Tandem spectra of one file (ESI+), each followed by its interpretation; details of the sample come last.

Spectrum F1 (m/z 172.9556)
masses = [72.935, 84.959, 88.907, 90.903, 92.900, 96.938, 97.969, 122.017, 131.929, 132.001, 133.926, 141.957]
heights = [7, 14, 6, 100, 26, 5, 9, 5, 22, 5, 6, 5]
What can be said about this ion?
Likely inorganic or metal-containing ion. Elutes at 12.5 min.

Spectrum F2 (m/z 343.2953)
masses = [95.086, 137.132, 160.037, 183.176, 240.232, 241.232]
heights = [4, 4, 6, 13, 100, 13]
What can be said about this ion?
The ion is C19H39N2O3+. Elutes at 5.4 min.

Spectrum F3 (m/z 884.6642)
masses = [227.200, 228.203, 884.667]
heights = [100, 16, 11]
ann = ["C14H27O2+", "", "C46H94NO14+ (precursor)"]
Which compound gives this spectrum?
Likely CCCCCCCCCCCC(=O)OCCOCCOCCOCCOCCOCCOCCOCCOCCOCCOCCOC(=O)CCCCCCCCCCC or a close isomer (C46H90O14, [M+NH4]+). Elutes at 9.7 min.
Candidates for C46H90O14 [M+NH4]+, with the chance of each: CCCCCCCCCCCC(=O)OCCOCCOCCOCCOCCOCCOCCOCCOCCOCCOCCOC(=O)CCCCCCCCCCC, p=0.79 | none of these, p=0.21

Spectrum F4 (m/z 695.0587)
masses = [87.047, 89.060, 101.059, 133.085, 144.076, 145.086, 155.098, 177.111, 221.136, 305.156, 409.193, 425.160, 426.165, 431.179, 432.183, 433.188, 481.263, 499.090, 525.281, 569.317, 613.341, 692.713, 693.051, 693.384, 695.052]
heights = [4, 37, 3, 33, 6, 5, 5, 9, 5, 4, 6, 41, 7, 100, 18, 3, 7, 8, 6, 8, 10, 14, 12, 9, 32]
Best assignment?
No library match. No confident formula. Small ions: 145.086 C7H13O3+, 144.076 C5H10N3O2+, 89.060 C4H9O2+. Elutes at 4.5 min.

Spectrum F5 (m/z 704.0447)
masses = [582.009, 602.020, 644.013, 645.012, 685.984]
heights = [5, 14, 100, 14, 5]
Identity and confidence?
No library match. No confident formula. Elutes at 1.2 min.

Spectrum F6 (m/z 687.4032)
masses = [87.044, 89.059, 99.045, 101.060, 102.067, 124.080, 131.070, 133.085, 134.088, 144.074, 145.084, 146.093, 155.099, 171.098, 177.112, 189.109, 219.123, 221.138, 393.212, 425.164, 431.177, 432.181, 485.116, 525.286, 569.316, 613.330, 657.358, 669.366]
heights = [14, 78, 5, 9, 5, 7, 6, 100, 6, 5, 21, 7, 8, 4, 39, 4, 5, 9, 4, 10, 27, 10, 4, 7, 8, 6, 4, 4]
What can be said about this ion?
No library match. No confident formula. Small ions: 133.085 C6H13O3+, 131.070 C6H11O3+, 101.060 C5H9O2+, 89.059 C4H9O2+. Elutes at 4.5 min.

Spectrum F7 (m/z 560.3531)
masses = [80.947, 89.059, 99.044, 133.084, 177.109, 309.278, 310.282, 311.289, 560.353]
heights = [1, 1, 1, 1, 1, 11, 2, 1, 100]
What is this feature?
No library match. No confident formula. Small ions: 99.044 C5H7O2+, 89.059 C4H9O2+. Elutes at 8.2 min.

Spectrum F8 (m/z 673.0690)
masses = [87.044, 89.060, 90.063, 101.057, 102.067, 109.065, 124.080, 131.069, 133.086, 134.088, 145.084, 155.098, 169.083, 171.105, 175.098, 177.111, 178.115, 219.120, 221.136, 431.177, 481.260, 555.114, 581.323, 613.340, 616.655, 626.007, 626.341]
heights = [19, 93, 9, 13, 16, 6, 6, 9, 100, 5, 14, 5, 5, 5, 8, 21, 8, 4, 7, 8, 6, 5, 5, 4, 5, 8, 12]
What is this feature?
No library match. No confident formula. Small ions: 133.086 C6H13O3+, 109.065 C7H9O+, 89.060 C4H9O2+, 87.044 C4H7O2+. Elutes at 4.5 min.

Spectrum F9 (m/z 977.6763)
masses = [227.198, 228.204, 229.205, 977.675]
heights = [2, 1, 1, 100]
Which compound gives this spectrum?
Tentative composition C50H98NaO16+. Elutes at 9.6 min.

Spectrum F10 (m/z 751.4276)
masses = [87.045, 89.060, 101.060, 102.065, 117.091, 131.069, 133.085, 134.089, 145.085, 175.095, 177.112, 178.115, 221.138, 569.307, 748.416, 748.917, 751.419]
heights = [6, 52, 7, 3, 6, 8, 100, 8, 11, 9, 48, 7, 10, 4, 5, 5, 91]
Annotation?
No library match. No confident formula. Small ions: 133.085 C6H13O3+, 131.069 C6H11O3+, 101.060 C5H9O2+, 89.060 C4H9O2+. Elutes at 4.3 min.

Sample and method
Source given for the study: Marine Sediment
Mass spectrometer: impact
Sample: extract: 50% methanol; method: C18 RP-UHPLC, positive mode, Bruker maXis Impact; material: marine reef sediment
Data set: SEED Sediment Samples Dec 2018
Keywords: Marine Sediment, Reef, Soil
